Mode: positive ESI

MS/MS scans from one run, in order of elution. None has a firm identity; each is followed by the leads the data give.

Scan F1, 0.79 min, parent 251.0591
90.0608 0.044
92.0473 0.116
93.0723 0.035
94.0582 0.046
96.0545 0.121 C4H6N3+
108.0432 0.238 C6H6NO+
110.0639 0.035
156.0103 0.586 C6H6NO2S+ (loss of C4H5N3)
157.0118 0.060
158.0024 0.057
159.0610 0.041
167.0797 0.075
176.0208 0.038
184.9574 0.034
199.0671 0.037
205.9897 0.035
225.1347 0.038
233.0238 0.035
233.1065 0.037
234.0781 0.042
236.1787 0.044
251.0590 1.000 C10H11N4O2S+ precursor
Interpretation: [M+H]+ of C10H10N4O2S; best candidate, uncertain: Sulfadiazine, Nc1ccc(S(=O)(=O)Nc2ncccn2)cc1. Class: Benzene and substituted derivatives. Estimated probability 0.58.
Chance of each structure for C10H10N4O2S [M+H]+: Sulfadiazine, Nc1ccc(S(=O)(=O)Nc2ncccn2)cc1, p=58%; 4-amino-N-pyrazin-2-ylbenzenesulfonamide, Nc1ccc(S(=O)(=O)Nc2cnccn2)cc1, p=17%; something else, p=25%

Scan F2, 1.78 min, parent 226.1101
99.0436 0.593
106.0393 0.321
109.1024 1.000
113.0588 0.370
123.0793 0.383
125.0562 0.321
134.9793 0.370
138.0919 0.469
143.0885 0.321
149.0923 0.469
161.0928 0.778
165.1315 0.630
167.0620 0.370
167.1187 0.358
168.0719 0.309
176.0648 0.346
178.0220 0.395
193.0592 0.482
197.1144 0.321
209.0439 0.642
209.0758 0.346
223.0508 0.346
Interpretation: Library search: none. No confident formula. Small ions: 106.0393 C5H4N3+.

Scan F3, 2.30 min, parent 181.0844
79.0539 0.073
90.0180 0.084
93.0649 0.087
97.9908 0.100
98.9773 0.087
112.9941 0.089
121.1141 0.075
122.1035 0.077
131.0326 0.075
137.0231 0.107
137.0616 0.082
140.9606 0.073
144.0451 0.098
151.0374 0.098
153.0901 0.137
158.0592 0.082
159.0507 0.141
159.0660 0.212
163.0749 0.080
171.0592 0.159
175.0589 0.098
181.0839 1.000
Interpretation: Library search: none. No confident formula. Mass differences fit CO to 153.0901. Small ions: 79.0539 C6H7+.

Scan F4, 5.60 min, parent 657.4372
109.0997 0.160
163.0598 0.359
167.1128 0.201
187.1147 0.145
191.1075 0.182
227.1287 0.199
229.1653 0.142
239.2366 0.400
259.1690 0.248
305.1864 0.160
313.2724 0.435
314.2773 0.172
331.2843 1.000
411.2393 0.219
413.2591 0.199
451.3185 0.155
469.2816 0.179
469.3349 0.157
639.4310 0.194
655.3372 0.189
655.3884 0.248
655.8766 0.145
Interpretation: Best ion formula, uncertain: C39H61O8+. Another ion of the same compound would help confirm this.

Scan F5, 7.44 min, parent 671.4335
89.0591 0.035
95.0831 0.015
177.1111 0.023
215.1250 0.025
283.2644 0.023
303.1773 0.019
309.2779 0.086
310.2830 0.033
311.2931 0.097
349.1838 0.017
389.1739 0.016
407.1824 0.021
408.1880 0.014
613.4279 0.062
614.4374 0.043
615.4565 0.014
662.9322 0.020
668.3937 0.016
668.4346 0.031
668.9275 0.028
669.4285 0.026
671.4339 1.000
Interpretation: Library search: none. No confident formula. Small ions: 89.0591 C4H9O2+.

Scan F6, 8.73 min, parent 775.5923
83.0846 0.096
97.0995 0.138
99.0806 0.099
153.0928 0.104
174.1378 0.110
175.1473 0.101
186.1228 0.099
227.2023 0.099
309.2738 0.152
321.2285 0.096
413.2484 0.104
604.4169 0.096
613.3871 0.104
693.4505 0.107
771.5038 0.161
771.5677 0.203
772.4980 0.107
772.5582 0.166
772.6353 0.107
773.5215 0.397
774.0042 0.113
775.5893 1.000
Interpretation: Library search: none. No confident formula. Small ions: 99.0806 C6H11O+, 83.0846 C6H11+.

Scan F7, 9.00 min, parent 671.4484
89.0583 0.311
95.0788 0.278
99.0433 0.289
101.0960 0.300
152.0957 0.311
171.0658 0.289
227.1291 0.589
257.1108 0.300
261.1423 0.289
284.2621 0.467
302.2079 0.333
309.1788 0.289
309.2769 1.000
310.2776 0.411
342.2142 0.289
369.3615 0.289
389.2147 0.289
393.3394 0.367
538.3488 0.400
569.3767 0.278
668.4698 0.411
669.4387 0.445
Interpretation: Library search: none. No confident formula. Small ions: 171.0658 C9H7N4+, 101.0960 C6H13O+.

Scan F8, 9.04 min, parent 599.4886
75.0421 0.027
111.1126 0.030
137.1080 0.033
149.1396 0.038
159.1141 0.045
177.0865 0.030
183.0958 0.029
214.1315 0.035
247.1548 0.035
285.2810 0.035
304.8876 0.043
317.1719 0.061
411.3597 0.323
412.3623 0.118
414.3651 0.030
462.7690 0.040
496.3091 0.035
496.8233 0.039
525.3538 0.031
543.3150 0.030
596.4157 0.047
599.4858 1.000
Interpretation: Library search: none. No confident formula. Small ions: 149.1396 C5H17N4O+.

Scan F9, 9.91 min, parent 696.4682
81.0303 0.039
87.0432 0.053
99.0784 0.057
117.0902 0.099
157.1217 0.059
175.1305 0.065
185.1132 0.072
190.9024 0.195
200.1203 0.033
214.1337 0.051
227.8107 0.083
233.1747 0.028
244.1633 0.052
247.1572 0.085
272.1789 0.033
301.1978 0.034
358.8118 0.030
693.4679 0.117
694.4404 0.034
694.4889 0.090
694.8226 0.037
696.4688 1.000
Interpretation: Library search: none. No confident formula. Small ions: 157.1217 C9H17O2+, 87.0432 C4H7O2+.
